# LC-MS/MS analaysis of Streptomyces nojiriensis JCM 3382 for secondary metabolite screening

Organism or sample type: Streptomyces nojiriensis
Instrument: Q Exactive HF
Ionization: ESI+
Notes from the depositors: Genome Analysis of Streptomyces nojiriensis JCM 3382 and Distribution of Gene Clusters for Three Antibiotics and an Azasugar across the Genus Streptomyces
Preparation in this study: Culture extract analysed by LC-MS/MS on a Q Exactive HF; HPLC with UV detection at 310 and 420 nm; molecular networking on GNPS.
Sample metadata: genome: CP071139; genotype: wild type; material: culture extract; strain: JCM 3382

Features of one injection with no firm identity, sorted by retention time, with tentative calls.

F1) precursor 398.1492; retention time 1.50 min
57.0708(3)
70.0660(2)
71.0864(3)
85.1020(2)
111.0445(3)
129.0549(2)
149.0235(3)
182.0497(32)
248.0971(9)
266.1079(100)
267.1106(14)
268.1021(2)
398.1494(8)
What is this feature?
Tentatively 2-Methylthioribosyl-trans-zeatin, CSc1nc(NCC=C(C)CO)c2ncn(C3OC(CO)C(O)C3O)c2n1 (C16H23N5O5S, [M+H]+). Confidence 0.69.
Assigned peaks: 182.0497: C6H8N5S+; 248.0971: C11H14N5S+ (loss of C5H10O5); 266.1079: C11H16N5OS+ (loss of C5H8O4); 398.1494: precursor
Structure candidates for C16H23N5O5S [M+H]+, most likely first: 2-Methylthioribosyl-trans-zeatin, CSc1nc(NCC=C(C)CO)c2ncn(C3OC(CO)C(O)C3O)c2n1 (69%); not listed (31%)

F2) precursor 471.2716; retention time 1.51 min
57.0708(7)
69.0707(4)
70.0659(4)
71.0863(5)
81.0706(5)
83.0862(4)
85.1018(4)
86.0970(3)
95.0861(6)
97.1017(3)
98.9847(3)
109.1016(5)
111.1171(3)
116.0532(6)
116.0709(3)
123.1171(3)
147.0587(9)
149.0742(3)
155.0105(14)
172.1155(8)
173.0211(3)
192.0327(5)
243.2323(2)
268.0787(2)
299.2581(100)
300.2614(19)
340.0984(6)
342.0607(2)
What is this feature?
Likely the lipid LPG 15:0 (C21H43O9P, [M+H]+). Confidence 0.90.
Assigned peaks: 57.0708: C4H9+; 69.0707: C5H9+; 71.0863: C5H11+; 81.0706: C6H9+; 83.0862: C6H11+; 95.0861: C7H11+; 109.1016: C8H13+; 155.0105: C3H8O5P+; 299.2581: C18H35O3+ (loss of C3H9O6P)

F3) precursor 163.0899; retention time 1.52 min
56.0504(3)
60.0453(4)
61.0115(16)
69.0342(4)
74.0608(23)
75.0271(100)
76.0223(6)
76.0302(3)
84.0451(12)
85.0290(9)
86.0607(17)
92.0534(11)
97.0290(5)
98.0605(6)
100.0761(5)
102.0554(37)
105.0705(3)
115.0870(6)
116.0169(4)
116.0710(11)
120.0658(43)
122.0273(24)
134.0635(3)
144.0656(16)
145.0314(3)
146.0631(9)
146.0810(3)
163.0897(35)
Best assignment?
Ion C6H15N2OS+, likely [M+H]+ of C6H14N2OS; structure open. Class: Carboxylic acids and derivatives. Confidence 0.85.
Assigned peaks: 60.0453: C2H6NO+ (loss of C4H9NS); 61.0115: C2H5S+ (loss of C4H10N2O); 74.0608: C3H8NO+ (loss of C3H7NS); 75.0271: C3H7S+ (loss of C3H8N2O); 76.0223: C2H6NS+ (loss of C4H9NO); 84.0451: C4H6NO+ (loss of C2H9NS); 86.0607: C4H8NO+ (loss of C2H7NS); 92.0534: C3H10NS+ (loss of C3H5NO); 98.0605: C5H8NO+ (loss of CH7NS); 100.0761: C5H10NO+ (loss of CH5NS); 115.0870: C5H11N2O+ (loss of CH4S); 146.0631: C6H12NOS+ (loss of NH3); 163.0897: precursor
Structure candidates for C6H14N2OS [M+H]+, most likely first: 3-amino-N-(2-methylsulfanylethyl)propanamide, CSCCNC(=O)CCN (49%); not listed (51%)

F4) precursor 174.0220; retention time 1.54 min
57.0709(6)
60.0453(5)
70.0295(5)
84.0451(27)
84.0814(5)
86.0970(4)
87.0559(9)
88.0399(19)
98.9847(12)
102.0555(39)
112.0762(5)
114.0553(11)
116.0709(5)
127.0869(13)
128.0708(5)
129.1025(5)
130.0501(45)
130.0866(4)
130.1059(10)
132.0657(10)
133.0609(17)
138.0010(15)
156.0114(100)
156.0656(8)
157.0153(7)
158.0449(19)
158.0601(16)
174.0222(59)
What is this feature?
Ion C6H8NO3S+, likely [M+H]+ of C6H7NO3S; structure open. Confidence 0.82.
Assigned peaks: 60.0453: C2H6NO+ (loss of C4H2O2S); 70.0295: C3H4NO+ (loss of C3H4O2S); 84.0451: C4H6NO+ (loss of C2H2O2S); 88.0399: C3H6NO2+ (loss of C3H2OS); 102.0555: C4H8NO2+ (loss of C2OS); 114.0553: C5H8NO2+ (loss of COS); 130.0501: C5H8NO3+ (loss of CS); 138.0010: C6H4NOS+ (loss of 2 H2O); 156.0114: C6H6NO2S+ (loss of H2O); 174.0222: precursor

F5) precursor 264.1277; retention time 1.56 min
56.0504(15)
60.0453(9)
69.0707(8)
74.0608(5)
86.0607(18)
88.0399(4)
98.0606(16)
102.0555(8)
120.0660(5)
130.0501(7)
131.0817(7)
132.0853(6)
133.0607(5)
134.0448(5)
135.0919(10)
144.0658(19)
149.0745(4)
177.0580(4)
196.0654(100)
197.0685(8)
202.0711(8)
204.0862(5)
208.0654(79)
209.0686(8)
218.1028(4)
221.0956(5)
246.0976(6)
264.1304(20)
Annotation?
Precursor loses C4H8 to 208.0654, C5H8 to 196.0654. Low-mass fragments fit 144.0658 C6H10NO3+, 135.0919 C8H11N2+, 130.0501 C5H8NO3+, 120.0660 C4H10NO3+, 102.0555 C4H8NO2+, 98.0606 C5H8NO+, 86.0607 C4H8NO+.

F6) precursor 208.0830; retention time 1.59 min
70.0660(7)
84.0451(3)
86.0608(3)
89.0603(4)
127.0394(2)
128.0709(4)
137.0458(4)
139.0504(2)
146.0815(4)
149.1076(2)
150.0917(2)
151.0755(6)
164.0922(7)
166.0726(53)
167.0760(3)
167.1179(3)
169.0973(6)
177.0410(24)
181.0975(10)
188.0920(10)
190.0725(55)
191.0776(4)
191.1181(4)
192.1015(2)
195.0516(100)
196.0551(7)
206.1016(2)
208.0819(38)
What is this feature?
Ion formula probably C8H10N5O2+. The call may need more than this one scan. Confidence 0.81.
Assigned peaks: 70.0660: C4H8N+ (loss of C4H2N4O2); 166.0726: C6H8N5O+ (loss of C2H2O); 177.0410: C7H5N4O2+ (loss of CH5N); 190.0725: C8H8N5O+ (loss of H2O); 208.0819: precursor
Structure candidates for C8H9N5O2 [M+H]+, most likely first: CNC(=O)c1c[nH]c2nc(N)[nH]c(=O)c12 (in silico) (15%); not listed (85%)

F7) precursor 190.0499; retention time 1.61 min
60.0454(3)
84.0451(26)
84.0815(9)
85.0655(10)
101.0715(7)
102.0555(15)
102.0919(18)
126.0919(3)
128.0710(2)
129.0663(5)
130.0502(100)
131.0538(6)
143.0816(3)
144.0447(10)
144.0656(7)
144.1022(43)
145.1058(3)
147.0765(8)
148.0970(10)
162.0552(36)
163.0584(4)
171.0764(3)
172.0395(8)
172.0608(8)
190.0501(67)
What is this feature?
Ion C10H8NO3+, likely [M+H]+ of C10H7NO3; structure open.

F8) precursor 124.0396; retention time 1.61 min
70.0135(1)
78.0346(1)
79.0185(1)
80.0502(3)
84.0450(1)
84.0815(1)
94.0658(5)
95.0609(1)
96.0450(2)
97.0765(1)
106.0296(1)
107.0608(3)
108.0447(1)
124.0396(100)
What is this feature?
Ion C6H6NO2+, likely [M+H]+ of C6H5NO2; structure open.
